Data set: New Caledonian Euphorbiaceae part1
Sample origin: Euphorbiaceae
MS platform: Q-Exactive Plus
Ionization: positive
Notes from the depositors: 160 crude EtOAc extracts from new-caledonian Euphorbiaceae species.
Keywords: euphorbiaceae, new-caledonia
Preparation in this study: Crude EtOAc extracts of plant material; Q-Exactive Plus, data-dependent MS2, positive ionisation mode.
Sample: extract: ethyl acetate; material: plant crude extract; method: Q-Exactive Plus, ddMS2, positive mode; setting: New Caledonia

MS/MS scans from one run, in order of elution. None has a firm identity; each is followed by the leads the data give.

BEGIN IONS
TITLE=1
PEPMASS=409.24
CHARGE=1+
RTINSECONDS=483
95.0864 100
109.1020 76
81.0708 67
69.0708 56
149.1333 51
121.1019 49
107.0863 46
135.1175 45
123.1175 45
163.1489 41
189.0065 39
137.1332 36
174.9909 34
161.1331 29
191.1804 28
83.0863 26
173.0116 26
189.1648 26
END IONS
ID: Fragments with one fitting formula: 163.1489 C12H19+, 161.1331 C12H17+, 149.1333 C11H17+, 137.1332 C10H17+, 135.1175 C10H15+, 123.1175 C9H15+, 109.1020 C8H13+.

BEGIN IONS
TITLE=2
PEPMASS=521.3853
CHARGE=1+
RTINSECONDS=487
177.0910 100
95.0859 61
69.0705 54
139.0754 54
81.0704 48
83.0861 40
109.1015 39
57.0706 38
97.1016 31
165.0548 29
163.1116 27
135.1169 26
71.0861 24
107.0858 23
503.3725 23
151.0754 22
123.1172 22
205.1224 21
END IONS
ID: Fragments with one fitting formula: 135.1169 C10H15+, 123.1172 C9H15+, 109.1015 C8H13+, 107.0858 C8H11+, 97.1016 C7H13+, 95.0859 C7H11+, 83.0861 C6H11+, 81.0704 C6H9+, 71.0861 C5H11+, 69.0705 C5H9+, 57.0706 C4H9+.

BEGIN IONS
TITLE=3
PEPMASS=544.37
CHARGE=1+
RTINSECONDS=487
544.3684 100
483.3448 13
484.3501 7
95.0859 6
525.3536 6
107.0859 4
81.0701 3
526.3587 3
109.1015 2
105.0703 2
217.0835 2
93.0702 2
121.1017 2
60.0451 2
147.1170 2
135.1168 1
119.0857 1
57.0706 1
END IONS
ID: Fragments with one fitting formula: 147.1170 C11H15+, 135.1168 C10H15+, 119.0857 C9H11+, 109.1015 C8H13+, 107.0859 C8H11+, 105.0703 C8H9+, 95.0859 C7H11+, 93.0702 C7H9+, 81.0701 C6H9+, 60.0451 C2H6NO+, 57.0706 C4H9+.

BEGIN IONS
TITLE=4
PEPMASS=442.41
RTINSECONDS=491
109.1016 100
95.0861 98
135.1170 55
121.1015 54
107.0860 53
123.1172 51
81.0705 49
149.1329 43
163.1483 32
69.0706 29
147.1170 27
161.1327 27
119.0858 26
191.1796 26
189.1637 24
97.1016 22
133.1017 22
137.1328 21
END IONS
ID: Fragments with one fitting formula: 163.1483 C12H19+, 161.1327 C12H17+, 149.1329 C11H17+, 147.1170 C11H15+, 137.1328 C10H17+, 135.1170 C10H15+, 133.1017 C10H13+, 123.1172 C9H15+, 119.0858 C9H11+, 109.1016 C8H13+, 107.0860 C8H11+, 97.1016 C7H13+, 95.0861 C7H11+, 81.0705 C6H9+, 69.0706 C5H9+.

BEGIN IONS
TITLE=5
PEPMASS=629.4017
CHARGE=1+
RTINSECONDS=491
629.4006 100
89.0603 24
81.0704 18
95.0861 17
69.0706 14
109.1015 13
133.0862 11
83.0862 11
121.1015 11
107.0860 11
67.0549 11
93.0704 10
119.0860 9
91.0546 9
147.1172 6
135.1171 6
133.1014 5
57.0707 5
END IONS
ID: Fragments with one fitting formula: 147.1172 C11H15+, 135.1171 C10H15+, 133.1014 C10H13+, 133.0862 C6H13O3+, 119.0860 C9H11+, 109.1015 C8H13+, 107.0860 C8H11+, 95.0861 C7H11+, 93.0704 C7H9+, 91.0546 C7H7+, 89.0603 C4H9O2+, 83.0862 C6H11+, 81.0704 C6H9+, 69.0706 C5H9+, 67.0549 C5H7+. Often a marker: 133.0862 (polyethylene glycol unit), 91.0546 (benzyl or tropylium), 89.0603 (polyethylene glycol unit); isomers are possible.

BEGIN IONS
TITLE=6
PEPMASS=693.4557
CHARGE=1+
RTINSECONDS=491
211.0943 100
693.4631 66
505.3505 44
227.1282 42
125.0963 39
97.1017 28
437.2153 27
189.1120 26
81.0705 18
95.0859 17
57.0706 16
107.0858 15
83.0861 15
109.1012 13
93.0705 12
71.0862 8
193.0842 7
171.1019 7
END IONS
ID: Fragments with one fitting formula: 171.1019 C9H15O3+, 125.0963 C8H13O+, 109.1012 C8H13+, 107.0858 C8H11+, 97.1017 C7H13+, 95.0859 C7H11+, 93.0705 C7H9+, 83.0861 C6H11+, 81.0705 C6H9+, 71.0862 C5H11+, 57.0706 C4H9+.

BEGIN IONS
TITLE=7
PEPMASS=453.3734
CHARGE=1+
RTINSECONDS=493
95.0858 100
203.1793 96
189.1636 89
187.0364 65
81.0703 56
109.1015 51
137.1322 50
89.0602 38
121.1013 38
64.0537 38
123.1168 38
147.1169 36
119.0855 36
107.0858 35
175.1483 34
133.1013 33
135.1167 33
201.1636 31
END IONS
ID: Fragments with one fitting formula: 147.1169 C11H15+, 137.1322 C10H17+, 135.1167 C10H15+, 133.1013 C10H13+, 123.1168 C9H15+, 119.0855 C9H11+, 109.1015 C8H13+, 107.0858 C8H11+, 95.0858 C7H11+, 89.0602 C4H9O2+, 81.0703 C6H9+. Often a marker: 89.0602 (polyethylene glycol unit); isomers are possible.

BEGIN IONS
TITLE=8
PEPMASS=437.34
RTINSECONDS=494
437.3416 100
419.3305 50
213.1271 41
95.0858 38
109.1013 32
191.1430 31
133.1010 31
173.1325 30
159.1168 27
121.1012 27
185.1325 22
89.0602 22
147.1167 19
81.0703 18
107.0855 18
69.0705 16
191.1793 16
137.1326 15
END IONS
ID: Fragments with one fitting formula: 173.1325 C13H17+, 159.1168 C12H15+, 147.1167 C11H15+, 137.1326 C10H17+, 133.1010 C10H13+, 109.1013 C8H13+, 107.0855 C8H11+, 95.0858 C7H11+, 89.0602 C4H9O2+, 81.0703 C6H9+, 69.0705 C5H9+. Often a marker: 89.0602 (polyethylene glycol unit); isomers are possible.
